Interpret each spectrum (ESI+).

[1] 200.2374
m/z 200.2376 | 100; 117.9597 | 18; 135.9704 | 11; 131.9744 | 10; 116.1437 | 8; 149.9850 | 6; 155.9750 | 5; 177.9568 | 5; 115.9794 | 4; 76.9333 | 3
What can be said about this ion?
The ion is C13H30N+. Eluted at 137 s.

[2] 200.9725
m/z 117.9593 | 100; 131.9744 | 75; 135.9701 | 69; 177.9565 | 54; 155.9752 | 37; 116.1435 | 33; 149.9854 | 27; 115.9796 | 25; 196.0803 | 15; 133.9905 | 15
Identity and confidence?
Reads as inorganic or metal-containing ion. Eluted at 137 s.

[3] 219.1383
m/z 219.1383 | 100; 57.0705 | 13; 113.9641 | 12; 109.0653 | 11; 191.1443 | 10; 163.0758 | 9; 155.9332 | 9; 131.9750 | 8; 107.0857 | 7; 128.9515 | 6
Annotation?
Tentative composition C14H19O2+. Eluted at 142 s.

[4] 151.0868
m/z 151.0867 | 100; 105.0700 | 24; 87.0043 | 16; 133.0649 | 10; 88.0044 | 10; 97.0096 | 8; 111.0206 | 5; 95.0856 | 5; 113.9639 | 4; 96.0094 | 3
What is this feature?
Tentative composition C8H11N2O+. Eluted at 152 s.

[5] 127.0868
m/z 111.0918 | 100; 97.0762 | 94 [C5H9N2+ loss of CH2O]; 127.0869 | 77 [precursor]; 85.0763 | 51 [C4H9N2+ loss of C2H2O]; 59.0609 | 33 [C2H7N2+ loss of C4H4O]; 70.0656 | 29 [C4H8N+ loss of C2H3NO]; 68.0500 | 28 [C4H6N+ loss of C2H5NO]; 99.0557 | 24 [C4H7N2O+ loss of C2H4]; 58.0659 | 23 [C3H8N+ loss of C3H3NO]; 82.0657 | 22 [C5H8N+ loss of CH3NO]
Which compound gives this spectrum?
The ion is C6H11N2O+. Eluted at 283 s.

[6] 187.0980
m/z 187.0986 | 100 [precursor]; 147.0670 | 47 [C7H7N4+ loss of C3H4]; 147.0796 | 42 [C8H9N3+•]; 146.0718 | 35 [C8H8N3+ loss of C2H3N]; 146.0594 | 21 [C7H6N4+•]; 165.0774 | 13; 106.0402 | 12 [C5H4N3+ loss of C5H7N]; 120.0559 | 11 [C6H6N3+ loss of C4H5N]; 105.0451 | 11 [C6H5N2+ loss of C4H6N2]; 145.0511 | 10 [C7H5N4+ loss of C3H6]
What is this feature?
Tentative composition C10H11N4+. Eluted at 306 s.

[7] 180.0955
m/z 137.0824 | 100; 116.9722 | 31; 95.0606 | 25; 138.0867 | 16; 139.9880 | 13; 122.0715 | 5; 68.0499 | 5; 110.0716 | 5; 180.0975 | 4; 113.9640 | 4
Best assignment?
Likely formula C8H10N4O ([M+H]+, ion C8H11N4O+). The selected precursor is its M+1 isotope peak. Eluted at 338 s.

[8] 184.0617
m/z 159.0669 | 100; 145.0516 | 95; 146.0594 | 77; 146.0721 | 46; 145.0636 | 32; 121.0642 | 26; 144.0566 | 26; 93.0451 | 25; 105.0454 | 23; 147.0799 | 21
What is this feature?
Low-mass fragments fit 105.0454 C6H5N2+, 93.0451 C5H5N2+. No confident formula. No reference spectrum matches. Eluted at 338 s.

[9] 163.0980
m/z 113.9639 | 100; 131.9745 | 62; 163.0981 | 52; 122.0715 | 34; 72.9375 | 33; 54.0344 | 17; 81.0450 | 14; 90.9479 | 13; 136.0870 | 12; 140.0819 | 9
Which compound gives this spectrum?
The ion is C8H11N4+. Much of the strong signal is not assigned to this ion. Eluted at 350 s.

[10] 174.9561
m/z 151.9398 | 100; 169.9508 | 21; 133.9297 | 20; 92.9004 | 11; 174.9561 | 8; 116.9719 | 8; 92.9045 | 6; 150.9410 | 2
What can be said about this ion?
Reads as inorganic or metal-containing ion. Eluted at 359 s.

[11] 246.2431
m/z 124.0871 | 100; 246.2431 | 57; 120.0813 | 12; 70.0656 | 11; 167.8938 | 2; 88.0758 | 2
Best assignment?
Tentative composition C14H32NO2+. Eluted at 360 s.

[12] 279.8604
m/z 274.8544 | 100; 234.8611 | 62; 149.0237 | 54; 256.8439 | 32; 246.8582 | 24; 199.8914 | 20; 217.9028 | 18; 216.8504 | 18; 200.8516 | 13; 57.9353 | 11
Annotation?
Reads as inorganic or metal-containing ion. Eluted at 365 s.

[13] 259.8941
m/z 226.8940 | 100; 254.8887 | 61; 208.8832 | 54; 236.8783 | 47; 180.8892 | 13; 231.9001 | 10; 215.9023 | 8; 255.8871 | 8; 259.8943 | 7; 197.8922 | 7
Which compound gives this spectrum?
Reads as inorganic or metal-containing ion. Eluted at 367 s.

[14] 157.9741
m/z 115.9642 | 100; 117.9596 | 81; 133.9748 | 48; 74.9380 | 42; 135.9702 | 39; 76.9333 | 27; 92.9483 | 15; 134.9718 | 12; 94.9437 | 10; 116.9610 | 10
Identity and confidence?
Reads as inorganic or metal-containing ion. Eluted at 368 s.

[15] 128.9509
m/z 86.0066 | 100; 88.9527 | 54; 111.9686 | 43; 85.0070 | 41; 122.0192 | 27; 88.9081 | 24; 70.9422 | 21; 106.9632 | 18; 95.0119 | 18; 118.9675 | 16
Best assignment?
Reads as inorganic or metal-containing ion. This scan alone may not settle the call. Eluted at 379 s.

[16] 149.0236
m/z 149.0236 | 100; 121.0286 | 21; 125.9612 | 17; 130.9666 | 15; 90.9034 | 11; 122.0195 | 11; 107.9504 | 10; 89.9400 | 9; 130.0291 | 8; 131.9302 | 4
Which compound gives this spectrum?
Tentative composition C8H5O3+. Eluted at 507 s.

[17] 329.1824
m/z 230.1140 | 100 [C9H16N3O4+ loss of C5H9NO]; 70.0655 | 81 [C4H8N+]; 329.1829 | 20 [precursor]; 72.0812 | 16 [C4H10N+]; 169.1342 | 16 [C9H17N2O+ loss of C5H8N2O4]; 213.0882 | 15 [C9H13N2O4+ loss of C5H12N2O]; 197.1287 | 13 [C10H17N2O2+ loss of C4H8N2O3]; 133.0608 | 13 [C4H9N2O3+ loss of C10H16N2O2]; 312.3873 | 6; 130.0905 | 6
Annotation?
[M+H]+ of C14H24N4O5; a weak lead is Val-Pro-Asn, CC(C)C(N)C(=O)N1CCCC1C(=O)NC(CC(N)=O)C(=O)O or something close to it. Eluted at 595 s.
Possible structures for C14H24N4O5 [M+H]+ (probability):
- Val-Pro-Asn, CC(C)C(N)C(=O)N1CCCC1C(=O)NC(CC(N)=O)C(=O)O 0.36
- none of these 0.64

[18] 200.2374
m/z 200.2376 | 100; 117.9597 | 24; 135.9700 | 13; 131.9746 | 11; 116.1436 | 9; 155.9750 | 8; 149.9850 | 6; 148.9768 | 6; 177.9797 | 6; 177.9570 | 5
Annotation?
The ion is C13H30N+. Eluted at 618 s.

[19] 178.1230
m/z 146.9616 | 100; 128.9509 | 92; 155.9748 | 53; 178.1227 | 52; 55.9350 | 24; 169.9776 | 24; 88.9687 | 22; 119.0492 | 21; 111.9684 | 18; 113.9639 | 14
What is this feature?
Tentative composition C11H16NO+. Much of the strong signal is not assigned to this ion. Eluted at 631 s.

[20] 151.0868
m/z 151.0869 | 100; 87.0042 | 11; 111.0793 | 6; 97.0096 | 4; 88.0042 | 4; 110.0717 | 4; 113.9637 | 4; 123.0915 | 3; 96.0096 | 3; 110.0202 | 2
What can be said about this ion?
Tentative composition C8H11N2O+. Eluted at 638 s.

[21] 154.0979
m/z 112.0871 | 100 [C5H10N3+ loss of C2H2O]; 136.0872 | 56 [C7H10N3+ loss of H2O]; 154.0978 | 51 [precursor]; 111.0916 | 37 [C6H11N2+ loss of HNCO]; 111.0801 | 33; 131.9743 | 32; 113.9638 | 31; 95.0608 | 27 [C5H7N2+ loss of C2H5NO]; 70.0656 | 22 [C4H8N+ loss of C3H4N2O]; 110.0716 | 20 [C5H8N3+ loss of C2H4O]
What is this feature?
Tentatively N-Acetylhistamine, CC(=O)NCCc1c[nH]cn1 (C7H11N3O, [M+H]+). Eluted at 653 s.
Possible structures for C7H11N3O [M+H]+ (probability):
- N-Acetylhistamine, CC(=O)NCCc1c[nH]cn1 0.56
- none of these 0.44

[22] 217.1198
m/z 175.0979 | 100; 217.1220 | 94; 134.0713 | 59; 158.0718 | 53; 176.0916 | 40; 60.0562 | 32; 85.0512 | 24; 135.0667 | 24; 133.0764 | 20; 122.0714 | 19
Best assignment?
Ranked ion formulas (unconfirmed): C10H13N6+ (score 0.69, explains 83%). Assuming C10H13N6+: peaks explained: 175.0979 C9H11N4+, 158.0718 C9H8N3+, 135.0667 C6H7N4+, 134.0713 C7H8N3+, 133.0764 C8H9N2+, 122.0714 C6H8N3+. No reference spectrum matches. Eluted at 678 s.

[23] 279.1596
m/z 149.0236 | 100 [C8H5O3+ loss of C8H18O]; 239.1046 | 9; 57.0704 | 7 [C4H9+]
Identity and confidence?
Likely formula C16H22O4 ([M+H]+, ion C16H23O4+). Class: Benzene and substituted derivatives. Eluted at 730 s.
Possible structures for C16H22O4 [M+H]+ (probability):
- Dibutyl phthalate, CCCCOC(=O)c1ccccc1C(=O)OCCCC 0.26
- Diisobutyl phthalate, CC(C)COC(=O)c1ccccc1C(=O)OCC(C)C 0.09
- Octyl hydrogen phthalate, CCCCCCCCOC(=O)c1ccccc1C(=O)O 0.07
- none of these 0.58

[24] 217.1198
m/z 217.1200 | 100 [precursor]; 175.0979 | 65 [C9H11N4+ loss of CH2N2]; 158.0715 | 40 [C9H8N3+ loss of CH5N3]; 60.0561 | 35; 134.0716 | 24 [C7H8N3+ loss of C3H5N3]; 133.0760 | 23 [C8H9N2+ loss of C2H4N4]; 176.0920 | 22; 85.0510 | 18; 149.0825 | 12 [C7H9N4+ loss of C3H4N2]; 135.0669 | 11 [C6H7N4+ loss of C4H6N2]
Which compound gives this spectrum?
Tentative composition C10H13N6+. Eluted at 738 s.

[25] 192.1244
m/z 149.0823 | 100 [C7H9N4+ loss of C2H5N]; 192.1244 | 85 [precursor]; 151.0977 | 43 [C7H11N4+ loss of C2H3N]; 150.1026 | 42 [C8H12N3+ loss of CH2N2]; 109.0761 | 33 [C6H9N2+ loss of C3H5N3]; 146.0964 | 28; 175.0979 | 28 [C9H11N4+ loss of NH3]; 125.0825 | 27 [C5H9N4+ loss of C4H5N]; 119.0495 | 25; 122.0714 | 24 [C6H8N3+ loss of C3H6N2]
Annotation?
Tentative composition C9H14N5+. Eluted at 763 s.

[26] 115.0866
m/z 73.0764 | 100 [C3H9N2+ loss of C2H2O]; 56.0501 | 34 [C3H6N+ loss of C2H5NO]; 115.0868 | 20 [precursor]; 74.0603 | 18 [C3H8NO+ loss of C2H3N]; 70.0655 | 16 [C4H8N+ loss of CH3NO]; 72.0811 | 14 [C4H10N+ loss of HNCO]; 59.0609 | 12 [C2H7N2+ loss of C3H4O]; 72.9376 | 9; 58.0657 | 8 [C3H8N+ loss of C2H3NO]; 60.0450 | 8 [C2H6NO+ loss of C3H5N]
What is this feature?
Likely formula C5H10N2O ([M+H]+, ion C5H11N2O+). Eluted at 834 s.
Possible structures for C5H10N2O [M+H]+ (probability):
- N-(1-aminopropylidene)acetamide, CCC(N)=NC(C)=O 0.12
- N-ethanimidoyl-N-methylacetamide, CC(=N)N(C)C(C)=O 0.05
- none of these 0.83

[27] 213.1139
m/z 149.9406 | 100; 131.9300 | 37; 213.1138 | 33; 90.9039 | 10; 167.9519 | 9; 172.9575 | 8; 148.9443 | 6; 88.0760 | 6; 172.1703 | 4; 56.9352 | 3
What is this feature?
Reads as inorganic or metal-containing ion. Eluted at 835 s.

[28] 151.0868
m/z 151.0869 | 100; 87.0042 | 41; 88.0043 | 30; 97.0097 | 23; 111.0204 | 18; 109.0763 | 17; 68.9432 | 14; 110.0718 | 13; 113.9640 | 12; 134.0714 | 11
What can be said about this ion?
Tentative composition C8H11N2O+. Eluted at 836 s.

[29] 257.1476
m/z 140.0683 | 100 [C5H11NNaO2+ loss of C5H11NO2]; 257.1489 | 11 [precursor]; 234.9537 | 10; 74.0969 | 5 [C4H12N+ loss of C6H10NNaO4]; 133.0737 | 4; 84.9606 | 3
Annotation?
Tentative composition C10H22N2NaO4+. Eluted at 919 s.

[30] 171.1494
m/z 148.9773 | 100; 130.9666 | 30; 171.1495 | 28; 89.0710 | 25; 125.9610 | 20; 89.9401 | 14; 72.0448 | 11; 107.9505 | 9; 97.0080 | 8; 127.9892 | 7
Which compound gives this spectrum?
Tentative composition C9H19N2O+. Much of the strong signal is not assigned to this ion. Eluted at 936 s.

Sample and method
Acquired on: Q Exactive
Study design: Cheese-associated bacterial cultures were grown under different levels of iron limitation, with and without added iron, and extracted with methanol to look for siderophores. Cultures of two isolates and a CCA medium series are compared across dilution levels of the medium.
Run type: blank
Project: Cheese culture extracts 20190516
Keywords: cheese, bacteria, siderophore
